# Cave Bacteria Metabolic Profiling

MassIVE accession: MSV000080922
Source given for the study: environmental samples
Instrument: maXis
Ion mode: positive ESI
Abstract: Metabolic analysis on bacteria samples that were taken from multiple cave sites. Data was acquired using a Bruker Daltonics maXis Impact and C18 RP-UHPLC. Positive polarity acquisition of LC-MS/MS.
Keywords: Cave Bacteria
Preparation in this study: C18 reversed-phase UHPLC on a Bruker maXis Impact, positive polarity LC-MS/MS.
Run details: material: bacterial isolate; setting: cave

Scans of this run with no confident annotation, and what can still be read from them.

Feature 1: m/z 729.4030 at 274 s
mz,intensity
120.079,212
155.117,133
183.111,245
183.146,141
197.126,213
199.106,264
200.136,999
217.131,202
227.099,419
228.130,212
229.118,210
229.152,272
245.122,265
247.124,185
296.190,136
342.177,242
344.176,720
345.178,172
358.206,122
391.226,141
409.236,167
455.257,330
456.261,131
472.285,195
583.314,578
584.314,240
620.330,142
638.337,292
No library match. Formula: undetermined. Neutral losses: C3H9NO2 to 638.337.

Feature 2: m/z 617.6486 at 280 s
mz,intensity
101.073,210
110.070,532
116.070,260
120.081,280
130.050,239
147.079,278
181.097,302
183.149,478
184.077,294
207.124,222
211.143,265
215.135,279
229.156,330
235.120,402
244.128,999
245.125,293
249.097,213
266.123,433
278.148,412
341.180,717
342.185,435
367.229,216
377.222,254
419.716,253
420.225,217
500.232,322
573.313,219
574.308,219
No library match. Formula: undetermined. By mass alone: 116.070 C5H10NO2+, 101.073 C4H9N2O+.

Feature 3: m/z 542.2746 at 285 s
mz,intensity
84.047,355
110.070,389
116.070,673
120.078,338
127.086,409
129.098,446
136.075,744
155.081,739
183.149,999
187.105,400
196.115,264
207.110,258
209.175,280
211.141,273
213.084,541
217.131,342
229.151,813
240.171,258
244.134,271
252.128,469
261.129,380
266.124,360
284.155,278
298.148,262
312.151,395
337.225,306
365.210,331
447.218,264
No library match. Formula: undetermined. By mass alone: 116.070 C5H10NO2+.

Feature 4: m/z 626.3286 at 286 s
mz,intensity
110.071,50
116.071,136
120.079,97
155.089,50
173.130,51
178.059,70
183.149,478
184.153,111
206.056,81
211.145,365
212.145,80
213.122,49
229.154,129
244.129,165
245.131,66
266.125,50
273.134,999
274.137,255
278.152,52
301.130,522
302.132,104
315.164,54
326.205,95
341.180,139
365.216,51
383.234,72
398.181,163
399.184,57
Ion C31H44N7O7+, likely [M+H]+ of C31H43N7O7; structure open. Estimated probability 0.81.
Annotated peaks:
m/z 229.154 C11H21N2O3+
m/z 211.145 C11H19N2O2+
m/z 206.056 C9H8N3O3+
m/z 183.149 C10H19N2O+
m/z 173.130 C8H17N2O2+
m/z 116.071 C5H10NO2+
m/z 110.071 C5H8N3+

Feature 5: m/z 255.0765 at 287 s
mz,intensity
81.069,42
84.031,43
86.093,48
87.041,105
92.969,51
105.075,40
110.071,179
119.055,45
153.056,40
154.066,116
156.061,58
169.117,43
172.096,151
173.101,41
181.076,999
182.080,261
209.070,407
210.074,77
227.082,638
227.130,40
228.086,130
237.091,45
Ion C14H11N2O3+, likely [M+H]+ of C14H10N2O3; structure open. A better scan would help confirm this. Estimated probability 0.82.
Annotated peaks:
m/z 227.082 C13H11N2O2+ (loss of CO)
m/z 209.070 C13H9N2O+ (loss of CH2O2)
m/z 181.076 C12H9N2+ (loss of C2H2O3)
m/z 154.066 C11H8N+ (loss of C3H3NO3)

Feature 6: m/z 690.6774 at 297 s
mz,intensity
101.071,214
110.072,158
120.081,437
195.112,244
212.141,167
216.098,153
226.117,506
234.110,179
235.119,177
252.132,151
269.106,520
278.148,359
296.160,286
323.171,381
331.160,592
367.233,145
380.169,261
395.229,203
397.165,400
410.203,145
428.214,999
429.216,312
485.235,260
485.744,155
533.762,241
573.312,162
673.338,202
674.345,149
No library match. Formula: undetermined. By mass alone: 101.071 C4H9N2O+.

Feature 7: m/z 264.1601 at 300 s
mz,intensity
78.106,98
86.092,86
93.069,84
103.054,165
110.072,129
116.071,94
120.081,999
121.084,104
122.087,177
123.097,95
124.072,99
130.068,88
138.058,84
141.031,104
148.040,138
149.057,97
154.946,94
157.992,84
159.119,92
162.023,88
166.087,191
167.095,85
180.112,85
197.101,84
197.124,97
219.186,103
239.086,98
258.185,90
Tentatively Phe-C6:0, CCCCCC(=O)NC(Cc1ccccc1)C(=O)O or a related isomer (C15H21NO3, [M+H]+). Class: Carboxylic acids and derivatives. Estimated probability 0.63.
Possible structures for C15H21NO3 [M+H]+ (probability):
Phe-C6:0, CCCCCC(=O)NC(Cc1ccccc1)C(=O)O 0.31
2-(4-methylpentanoylamino)-3-phenylpropanoic acid, CC(C)CCC(=O)NC(Cc1ccccc1)C(=O)O 0.17
2-(3,3-dimethylbutanoylamino)-3-phenylpropanoic acid, CC(C)(C)CC(=O)NC(Cc1ccccc1)C(=O)O 0.03
other 0.49
Annotated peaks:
m/z 166.087 C9H12NO2+ (loss of C6H10O)
m/z 159.119 C12H15+ (loss of C3H7NO3)
m/z 148.040 C8H6NO2+ (loss of C7H16O)
m/z 120.081 C8H10N+ (loss of C7H12O3)
m/z 116.071 C5H10NO2+ (loss of C10H12O)
m/z 103.054 C8H7+ (loss of C7H15NO3)
m/z 93.069 C7H9+ (loss of C8H13NO3)

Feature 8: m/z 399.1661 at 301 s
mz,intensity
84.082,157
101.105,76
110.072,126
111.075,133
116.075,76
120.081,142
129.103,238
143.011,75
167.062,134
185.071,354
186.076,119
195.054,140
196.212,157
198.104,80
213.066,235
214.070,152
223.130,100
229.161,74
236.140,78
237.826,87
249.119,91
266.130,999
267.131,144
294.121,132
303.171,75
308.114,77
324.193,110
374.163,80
Ion C20H23N4O5+, likely [M+H]+ of C20H22N4O5; structure open. A better scan would help confirm this. Estimated probability 0.90.
Possible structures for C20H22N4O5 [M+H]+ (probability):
CC(C)C(NC(=O)c1cc2c(cn1)[nH]c1ccccc12)C(=O)NC(CO)C(=O)O (in silico) 0.17
other 0.83
Annotated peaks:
m/z 303.171 C17H23N2O3+ (loss of C3N2O2)
m/z 266.130 C16H16N3O+ (loss of C4H7NO4)
m/z 249.119 C8H17N4O5+ (loss of C12H6)
m/z 236.140 C12H18N3O2+ (loss of C8H5NO3)
m/z 229.161 C16H21O+ (loss of C4H2N4O4)
m/z 213.066 C12H9N2O2+ (loss of C8H14N2O3)
m/z 195.054 C12H7N2O+
m/z 185.071 C11H9N2O+
m/z 167.062 C11H7N2+
m/z 129.103 C6H13N2O+
m/z 120.081 C8H10N+
m/z 110.072 C5H8N3+
m/z 84.082 C5H10N+

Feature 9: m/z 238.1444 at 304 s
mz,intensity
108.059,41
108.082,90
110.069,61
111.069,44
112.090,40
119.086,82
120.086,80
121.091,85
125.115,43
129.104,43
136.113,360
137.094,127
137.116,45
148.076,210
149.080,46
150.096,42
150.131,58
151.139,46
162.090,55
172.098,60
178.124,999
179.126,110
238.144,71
Ion C13H20NO3+, likely [M+H]+ of C13H19NO3; structure open. Estimated probability 0.83.
Annotated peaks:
m/z 238.144 C13H20NO3+ (precursor)
m/z 178.124 C11H16NO+ (loss of C2H4O2)
m/z 172.098 C8H14NO3+ (loss of C5H6)
m/z 162.090 C10H12NO+ (loss of C3H8O2)
m/z 148.076 C9H10NO+ (loss of C4H10O2)
m/z 137.094 C9H13O+ (loss of C4H7NO2)
m/z 136.113 C9H14N+ (loss of C4H6O3)
m/z 119.086 C9H11+ (loss of C4H9NO3)
m/z 108.082 C7H10N+ (loss of C6H10O3)

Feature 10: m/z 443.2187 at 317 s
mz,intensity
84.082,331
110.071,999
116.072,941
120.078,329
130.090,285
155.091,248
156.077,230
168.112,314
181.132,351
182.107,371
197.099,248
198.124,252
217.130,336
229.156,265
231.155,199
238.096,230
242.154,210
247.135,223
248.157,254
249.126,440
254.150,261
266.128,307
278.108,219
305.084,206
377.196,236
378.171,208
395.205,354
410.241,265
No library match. Formula: undetermined. By mass alone: 116.072 C5H10NO2+, 84.082 C5H10N+. Possible markers: 84.082 (lysine or pipecolate immonium).

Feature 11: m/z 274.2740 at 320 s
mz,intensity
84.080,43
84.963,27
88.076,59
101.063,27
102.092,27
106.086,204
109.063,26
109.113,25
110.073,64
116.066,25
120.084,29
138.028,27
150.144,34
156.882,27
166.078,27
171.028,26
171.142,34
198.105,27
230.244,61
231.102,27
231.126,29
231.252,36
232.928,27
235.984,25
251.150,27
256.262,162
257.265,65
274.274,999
Tentative composition C16H36NO2+.

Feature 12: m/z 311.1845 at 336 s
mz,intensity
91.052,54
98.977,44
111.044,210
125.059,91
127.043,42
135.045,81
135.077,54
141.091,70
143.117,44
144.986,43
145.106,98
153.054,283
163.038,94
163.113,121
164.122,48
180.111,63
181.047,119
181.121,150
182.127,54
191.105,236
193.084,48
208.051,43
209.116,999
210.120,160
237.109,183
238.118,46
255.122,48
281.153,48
Ion C17H27O5+, likely [M+H]+ of C17H26O5; structure open. Estimated probability 0.85.
Annotated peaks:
m/z 255.122 C13H19O5+ (loss of C4H8)
m/z 209.116 C12H17O3+ (loss of C5H10O2)
m/z 193.084 C11H13O3+ (loss of C6H14O2)
m/z 191.105 C12H15O2+ (loss of C5H12O3)
m/z 181.121 C11H17O2+ (loss of C6H10O3)
m/z 163.113 C11H15O+ (loss of C6H12O4)
m/z 163.038 C9H7O3+ (loss of C8H20O2)
m/z 153.054 C8H9O3+ (loss of C9H18O2)
m/z 141.091 C8H13O2+ (loss of C9H14O3)
m/z 135.045 C8H7O2+ (loss of C9H20O3)
m/z 125.059 C7H9O2+ (loss of C10H18O3)
m/z 111.044 C6H7O2+

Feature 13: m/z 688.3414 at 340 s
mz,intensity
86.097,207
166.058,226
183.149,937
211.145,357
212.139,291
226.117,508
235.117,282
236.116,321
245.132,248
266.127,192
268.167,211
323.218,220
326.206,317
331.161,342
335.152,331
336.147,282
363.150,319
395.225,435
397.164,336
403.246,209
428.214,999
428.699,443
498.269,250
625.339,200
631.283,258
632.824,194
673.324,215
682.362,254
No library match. Formula: undetermined. By mass alone: 86.097 C5H12N+. Possible markers: 86.097 (leucine or isoleucine immonium).

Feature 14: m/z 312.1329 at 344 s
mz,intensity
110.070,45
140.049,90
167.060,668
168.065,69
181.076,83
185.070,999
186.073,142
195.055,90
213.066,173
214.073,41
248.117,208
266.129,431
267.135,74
Tentatively CC(C)C(NC(=O)c1cc2c(cn1)[nH]c1ccccc12)C(=O)O (C17H17N3O3, [M+H]+). Estimated probability 0.56.
Possible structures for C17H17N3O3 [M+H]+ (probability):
CC(C)C(NC(=O)c1cc2c(cn1)[nH]c1ccccc12)C(=O)O 0.56
CC(C)C(NC(=O)c1nccc2c1[nH]c1ccccc12)C(=O)O (in silico) 0.05
other 0.39
Annotated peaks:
m/z 266.129 C16H16N3O+ (loss of CH2O2)
m/z 248.117 C16H14N3+ (loss of CH2O2 + H2O)
m/z 213.066 C12H9N2O2+ (loss of C5H9NO)
m/z 195.055 C12H7N2O+ (loss of C5H11NO2)
m/z 185.070 C11H9N2O+ (loss of C6H9NO2)
m/z 181.076 C12H9N2+ (loss of C5H9NO3)
m/z 167.060 C11H7N2+ (loss of C6H11NO3)
m/z 140.049 C10H6N+ (loss of C7H12N2O3)
m/z 110.070 C5H8N3+

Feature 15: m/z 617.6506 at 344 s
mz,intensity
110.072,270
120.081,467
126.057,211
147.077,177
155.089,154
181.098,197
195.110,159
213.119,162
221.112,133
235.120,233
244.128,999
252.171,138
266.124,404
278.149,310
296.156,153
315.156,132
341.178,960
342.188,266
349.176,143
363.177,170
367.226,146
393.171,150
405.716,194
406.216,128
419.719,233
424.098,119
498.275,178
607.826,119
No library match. Formula: undetermined. By mass alone: 126.057 C6H8NO2+.

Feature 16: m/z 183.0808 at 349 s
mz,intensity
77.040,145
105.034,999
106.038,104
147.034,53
[M+H]+ of C13H10O, probably Benzophenone, O=C(c1ccccc1)c1ccccc1. Class: Benzene and substituted derivatives. Estimated probability 0.85.
Possible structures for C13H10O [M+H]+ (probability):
Benzophenone, O=C(c1ccccc1)c1ccccc1 0.85
other 0.15
Annotated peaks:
m/z 105.034 C7H5O+ benzoyl
m/z 77.040 C6H5+ phenyl

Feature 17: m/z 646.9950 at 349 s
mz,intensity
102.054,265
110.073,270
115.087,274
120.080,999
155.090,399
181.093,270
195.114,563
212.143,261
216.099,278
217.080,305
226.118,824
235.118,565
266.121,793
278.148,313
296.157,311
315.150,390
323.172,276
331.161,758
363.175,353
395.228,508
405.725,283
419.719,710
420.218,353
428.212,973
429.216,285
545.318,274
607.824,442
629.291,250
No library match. Formula: undetermined. By mass alone: 115.087 C5H11N2O+, 102.054 C4H8NO2+.

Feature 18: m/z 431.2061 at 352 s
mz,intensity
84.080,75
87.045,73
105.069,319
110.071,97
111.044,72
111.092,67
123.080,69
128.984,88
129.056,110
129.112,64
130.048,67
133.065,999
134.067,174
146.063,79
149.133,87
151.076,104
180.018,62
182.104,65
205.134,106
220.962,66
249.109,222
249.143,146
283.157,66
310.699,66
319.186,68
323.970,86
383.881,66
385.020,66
Tentative composition C24H31O7+. A better scan would help confirm this. Estimated probability 0.81.
Annotated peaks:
m/z 283.157 C15H23O5+ (loss of C9H8O2)
m/z 151.076 C9H11O2+
m/z 149.133 C11H17+
m/z 133.065 C9H9O+
m/z 129.056 C6H9O3+
m/z 123.080 C8H11O+
m/z 111.044 C6H7O2+
m/z 105.069 C8H9+
m/z 87.045 C4H7O2+

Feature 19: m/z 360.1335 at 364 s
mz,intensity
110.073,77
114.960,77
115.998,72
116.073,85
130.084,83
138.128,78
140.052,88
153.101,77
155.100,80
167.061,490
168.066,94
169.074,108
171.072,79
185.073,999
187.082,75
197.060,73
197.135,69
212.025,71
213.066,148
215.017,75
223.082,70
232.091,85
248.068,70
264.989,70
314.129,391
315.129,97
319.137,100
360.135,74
Tentative composition C21H18N3O3+. Estimated probability 0.58.
Annotated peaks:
m/z 360.135 C21H18N3O3+ (precursor)
m/z 314.129 C20H16N3O+ (loss of CH2O2)
m/z 248.068 C16H10NO2+ (loss of C5H8N2O)
m/z 213.066 C12H9N2O2+ (loss of C9H9NO)
m/z 197.060 C13H9O2+ (loss of C8H9N3O)
m/z 185.073 C11H9N2O+ (loss of C10H9NO2)
m/z 167.061 C11H7N2+ (loss of C10H11NO3)
